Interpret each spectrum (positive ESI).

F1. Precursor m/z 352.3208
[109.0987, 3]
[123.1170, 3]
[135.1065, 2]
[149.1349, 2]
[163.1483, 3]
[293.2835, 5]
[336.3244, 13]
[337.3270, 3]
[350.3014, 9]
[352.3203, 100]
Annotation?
Tentative composition C22H42NO2+. tR 7.0 min.

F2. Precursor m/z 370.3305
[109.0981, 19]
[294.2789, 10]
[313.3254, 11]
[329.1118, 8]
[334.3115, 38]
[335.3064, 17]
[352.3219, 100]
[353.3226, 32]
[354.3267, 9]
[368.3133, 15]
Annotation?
Tentative composition C22H44NO3+. tR 6.9 min.

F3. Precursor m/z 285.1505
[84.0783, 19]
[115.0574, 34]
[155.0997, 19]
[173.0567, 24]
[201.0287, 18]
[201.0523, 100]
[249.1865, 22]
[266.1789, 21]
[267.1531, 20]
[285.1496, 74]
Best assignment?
No confident formula. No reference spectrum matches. tR 6.8 min.

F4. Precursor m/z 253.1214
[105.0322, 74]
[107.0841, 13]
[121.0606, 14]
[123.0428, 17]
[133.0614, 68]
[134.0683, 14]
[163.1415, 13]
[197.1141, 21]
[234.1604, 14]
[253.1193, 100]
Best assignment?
Ion formula C17H17O2+; adduct and structure open. tR 7.1 min.

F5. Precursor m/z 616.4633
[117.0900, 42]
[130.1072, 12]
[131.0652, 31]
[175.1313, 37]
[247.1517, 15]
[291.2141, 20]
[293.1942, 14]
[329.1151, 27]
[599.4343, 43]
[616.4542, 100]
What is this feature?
Neutral losses: NH3 to 599.4343. By mass alone: 117.0900 C6H13O2+. No confident formula. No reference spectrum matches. tR 6.9 min.

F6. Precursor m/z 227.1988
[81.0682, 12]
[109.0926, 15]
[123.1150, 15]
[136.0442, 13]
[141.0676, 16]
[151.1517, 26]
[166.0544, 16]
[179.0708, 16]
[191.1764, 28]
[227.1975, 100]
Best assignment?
Ion formula C14H27O2+; adduct and structure open. This scan alone may not settle the call. Much of the strong signal is not assigned to this ion. tR 7.0 min.

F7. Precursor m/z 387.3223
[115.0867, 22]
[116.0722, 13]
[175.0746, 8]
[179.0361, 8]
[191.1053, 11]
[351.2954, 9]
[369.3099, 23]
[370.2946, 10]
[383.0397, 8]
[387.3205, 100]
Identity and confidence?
Ion formula C21H43N2O4+; adduct and structure open. This scan alone may not settle the call. tR 7.1 min.

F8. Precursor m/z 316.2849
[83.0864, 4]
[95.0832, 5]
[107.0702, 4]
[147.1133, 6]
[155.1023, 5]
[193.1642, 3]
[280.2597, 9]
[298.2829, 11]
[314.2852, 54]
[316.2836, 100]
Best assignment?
Ion formula C18H38NO3+; adduct and structure open. This scan alone may not settle the call. tR 7.0 min.

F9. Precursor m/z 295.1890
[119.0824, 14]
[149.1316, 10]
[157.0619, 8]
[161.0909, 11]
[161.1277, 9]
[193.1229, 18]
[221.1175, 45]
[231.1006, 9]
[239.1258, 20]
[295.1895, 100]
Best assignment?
Neutral losses: C4H8 to 239.1258, C6H10O4 to 149.1316. By mass alone: 161.1277 C7H17N2O2+, 149.1316 C11H17+. No confident formula. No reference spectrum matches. tR 6.9 min.

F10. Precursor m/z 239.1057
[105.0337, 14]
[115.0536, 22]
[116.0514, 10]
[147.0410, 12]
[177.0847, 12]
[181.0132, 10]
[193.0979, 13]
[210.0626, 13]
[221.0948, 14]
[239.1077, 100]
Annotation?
Neutral losses: H2O to 221.0948. By mass alone: 115.0536 C9H7+. No confident formula. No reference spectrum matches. tR 6.9 min.

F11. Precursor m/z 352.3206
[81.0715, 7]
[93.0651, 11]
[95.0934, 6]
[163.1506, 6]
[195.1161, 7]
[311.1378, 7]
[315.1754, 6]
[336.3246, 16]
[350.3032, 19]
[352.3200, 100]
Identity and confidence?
Ion formula C22H42NO2+; adduct and structure open. tR 7.1 min.

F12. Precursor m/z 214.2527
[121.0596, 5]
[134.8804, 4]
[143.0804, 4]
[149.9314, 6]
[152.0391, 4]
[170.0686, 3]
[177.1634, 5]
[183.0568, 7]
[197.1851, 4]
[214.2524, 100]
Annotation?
Tentative composition C14H32N+. tR 6.8 min.

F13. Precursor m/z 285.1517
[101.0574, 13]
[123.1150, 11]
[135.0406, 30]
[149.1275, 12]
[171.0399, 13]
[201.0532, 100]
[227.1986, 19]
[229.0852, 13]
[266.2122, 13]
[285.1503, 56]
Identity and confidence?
By mass alone: 149.1275 C6H17N2O2+. No confident formula. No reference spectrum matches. tR 6.8 min.

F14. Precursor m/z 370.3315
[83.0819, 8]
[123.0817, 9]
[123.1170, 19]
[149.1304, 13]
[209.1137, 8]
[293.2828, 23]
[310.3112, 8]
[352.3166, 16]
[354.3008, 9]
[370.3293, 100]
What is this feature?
Ion formula C22H44NO3+; adduct and structure open. tR 6.7 min.

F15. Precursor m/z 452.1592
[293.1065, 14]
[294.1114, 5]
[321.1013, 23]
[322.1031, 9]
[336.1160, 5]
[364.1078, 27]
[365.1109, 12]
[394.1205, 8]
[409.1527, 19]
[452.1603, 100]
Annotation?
Neutral losses: HNCO to 409.1527. No confident formula. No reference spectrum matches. tR 7.0 min.

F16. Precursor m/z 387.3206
[115.0848, 35] (C5H11N2O+)
[116.0695, 7] (C5H10NO2+)
[141.0655, 5] (C6H9N2O2+)
[249.1101, 4]
[341.1596, 5]
[351.2997, 6]
[369.3092, 20] (C21H41N2O3+ (H2O lost))
[370.3009, 9]
[385.2541, 12]
[387.3205, 100] (C21H43N2O4+ precursor)
Best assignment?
C21H43N2O4+; most likely C21H42N2O4 as [M+H]+. No structure assigned. tR 7.1 min.

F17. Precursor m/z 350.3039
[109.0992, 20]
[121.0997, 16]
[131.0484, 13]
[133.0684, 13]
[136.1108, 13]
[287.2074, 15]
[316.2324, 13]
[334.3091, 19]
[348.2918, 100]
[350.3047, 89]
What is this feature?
Tentative composition C22H40NO2+. tR 6.7 min.

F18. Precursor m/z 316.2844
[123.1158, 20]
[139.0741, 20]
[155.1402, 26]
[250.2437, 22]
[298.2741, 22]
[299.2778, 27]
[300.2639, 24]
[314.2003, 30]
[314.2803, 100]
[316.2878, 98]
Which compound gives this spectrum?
No confident formula. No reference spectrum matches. tR 7.0 min.

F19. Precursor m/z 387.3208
[115.0851, 40] (C5H11N2O+)
[116.0697, 5] (C5H10NO2+)
[133.0968, 5] (C5H13N2O2+)
[333.2882, 3] (C21H37N2O+ (3 H2O lost))
[351.3018, 5]
[352.3041, 4]
[369.3098, 31] (C21H41N2O3+ (H2O lost))
[370.3020, 8]
[385.2562, 6]
[387.3204, 100] (C21H43N2O4+ precursor)
Identity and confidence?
C21H43N2O4+; most likely C21H42N2O4 as [M+H]+. No structure assigned. This scan alone may not settle the call. tR 7.0 min.

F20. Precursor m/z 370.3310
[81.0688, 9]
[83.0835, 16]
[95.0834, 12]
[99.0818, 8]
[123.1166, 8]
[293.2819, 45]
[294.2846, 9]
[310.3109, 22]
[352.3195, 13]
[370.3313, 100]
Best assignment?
Neutral losses: H2O to 352.3195. By mass alone: 123.1166 C9H15+, 81.0688 C6H9+. No confident formula. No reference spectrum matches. tR 6.7 min.

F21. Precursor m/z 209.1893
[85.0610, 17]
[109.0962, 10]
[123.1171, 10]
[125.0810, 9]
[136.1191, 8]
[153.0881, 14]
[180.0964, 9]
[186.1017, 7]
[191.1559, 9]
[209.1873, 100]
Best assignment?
Ion formula C14H25O+; adduct and structure open. Another ion of the same compound would help confirm this. tR 6.9 min.

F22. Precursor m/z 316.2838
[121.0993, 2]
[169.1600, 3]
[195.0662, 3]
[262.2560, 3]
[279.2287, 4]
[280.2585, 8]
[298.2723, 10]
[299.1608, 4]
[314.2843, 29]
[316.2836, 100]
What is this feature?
Tentative composition C18H38NO3+. tR 7.0 min.

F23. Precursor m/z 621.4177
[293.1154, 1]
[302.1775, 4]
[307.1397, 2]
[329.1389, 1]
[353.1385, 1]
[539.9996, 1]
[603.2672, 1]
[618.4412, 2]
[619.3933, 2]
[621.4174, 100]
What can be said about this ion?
Ion formula C30H62NaO11+; adduct and structure open. Another ion of the same compound would help confirm this. tR 6.8 min.

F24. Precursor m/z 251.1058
[83.0842, 5]
[105.0320, 100] (C7H5O+)
[133.0660, 11]
[179.0735, 5]
[215.1742, 6]
[251.1049, 23] (C17H15O2+ precursor)
Which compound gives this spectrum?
Tentative composition C17H15O2+. tR 6.9 min.

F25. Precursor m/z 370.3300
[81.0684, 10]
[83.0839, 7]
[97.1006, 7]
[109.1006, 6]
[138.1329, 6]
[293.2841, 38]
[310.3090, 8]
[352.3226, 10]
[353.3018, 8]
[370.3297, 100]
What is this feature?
Tentative composition C22H44NO3+. tR 6.8 min.

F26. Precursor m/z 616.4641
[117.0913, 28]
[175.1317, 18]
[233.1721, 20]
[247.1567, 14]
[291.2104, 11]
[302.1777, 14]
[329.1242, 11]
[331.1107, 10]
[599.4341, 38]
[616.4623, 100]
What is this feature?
Neutral losses: NH3 to 599.4341. No confident formula. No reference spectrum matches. tR 6.8 min.

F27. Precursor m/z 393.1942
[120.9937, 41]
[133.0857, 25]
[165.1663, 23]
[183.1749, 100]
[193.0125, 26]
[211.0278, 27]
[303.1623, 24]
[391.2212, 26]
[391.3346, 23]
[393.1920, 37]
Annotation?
By mass alone: 133.0857 C6H13O3+. Commonly read as 133.0857 (polyethylene glycol unit), though other structures fit. No confident formula. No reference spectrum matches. tR 6.9 min.

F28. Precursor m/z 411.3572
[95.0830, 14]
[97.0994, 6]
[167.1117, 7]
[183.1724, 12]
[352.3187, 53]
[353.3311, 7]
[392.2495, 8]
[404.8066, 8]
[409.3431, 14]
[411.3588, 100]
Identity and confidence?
No confident formula. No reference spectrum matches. tR 6.9 min.

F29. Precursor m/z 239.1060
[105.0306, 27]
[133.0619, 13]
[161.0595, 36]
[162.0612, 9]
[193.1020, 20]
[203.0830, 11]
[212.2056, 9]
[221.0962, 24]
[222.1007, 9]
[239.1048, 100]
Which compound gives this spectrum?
C16H15O2+; most likely C16H14O2 as [M+H]+. No structure assigned. tR 6.8 min.

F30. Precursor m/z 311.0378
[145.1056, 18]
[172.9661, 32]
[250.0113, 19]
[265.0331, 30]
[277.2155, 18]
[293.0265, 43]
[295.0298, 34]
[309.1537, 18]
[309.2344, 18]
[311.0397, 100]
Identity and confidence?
Neutral losses: H2O to 293.0265. No confident formula. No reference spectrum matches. tR 7.0 min.

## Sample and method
Organism listed for the study: Sediment community
MS platform: maXis
Method: maXis
Material: sediment extract
Dataset: Standards and Controls Relating to Belizean Sediment Metabolome Analysis
Accession: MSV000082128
